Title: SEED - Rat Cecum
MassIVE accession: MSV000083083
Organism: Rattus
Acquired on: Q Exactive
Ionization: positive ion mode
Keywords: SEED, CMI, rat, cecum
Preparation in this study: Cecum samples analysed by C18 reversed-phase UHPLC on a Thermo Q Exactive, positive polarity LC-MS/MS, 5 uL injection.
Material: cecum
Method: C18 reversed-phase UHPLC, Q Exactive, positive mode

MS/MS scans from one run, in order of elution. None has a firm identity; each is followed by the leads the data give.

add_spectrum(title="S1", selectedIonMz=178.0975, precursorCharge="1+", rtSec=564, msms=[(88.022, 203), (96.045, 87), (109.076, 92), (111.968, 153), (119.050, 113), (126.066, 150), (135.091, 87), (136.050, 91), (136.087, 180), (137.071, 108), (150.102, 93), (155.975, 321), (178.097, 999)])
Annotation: Mass differences fit CO to 150.102, C2H2O to 136.087, C3H6 to 136.050, HNCO to 135.091. Ion formula probably C9H12N3O+. This spectrum alone may not be enough to confirm it.

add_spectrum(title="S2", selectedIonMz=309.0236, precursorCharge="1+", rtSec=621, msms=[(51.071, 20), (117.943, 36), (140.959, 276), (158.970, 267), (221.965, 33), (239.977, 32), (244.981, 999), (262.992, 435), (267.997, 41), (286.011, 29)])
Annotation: Reads as inorganic or metal-containing ion.

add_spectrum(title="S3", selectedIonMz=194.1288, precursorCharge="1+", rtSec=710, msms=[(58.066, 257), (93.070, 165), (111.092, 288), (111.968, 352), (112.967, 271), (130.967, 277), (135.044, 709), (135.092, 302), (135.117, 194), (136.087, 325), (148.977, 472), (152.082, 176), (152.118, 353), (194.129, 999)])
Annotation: Mass differences fit C2H2O to 152.118, C3H6 to 152.082. Ion formula probably C10H16N3O+.

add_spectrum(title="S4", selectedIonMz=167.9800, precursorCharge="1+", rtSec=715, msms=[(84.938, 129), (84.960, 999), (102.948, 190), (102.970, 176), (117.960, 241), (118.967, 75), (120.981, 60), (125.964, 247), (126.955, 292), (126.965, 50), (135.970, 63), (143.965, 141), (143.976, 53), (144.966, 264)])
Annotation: Reads as inorganic or metal-containing ion.

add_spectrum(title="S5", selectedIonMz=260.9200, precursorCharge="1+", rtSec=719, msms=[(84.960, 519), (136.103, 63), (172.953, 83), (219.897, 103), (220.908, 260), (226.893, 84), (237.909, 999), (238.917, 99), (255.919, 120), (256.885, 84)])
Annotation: Reads as inorganic or metal-containing ion.
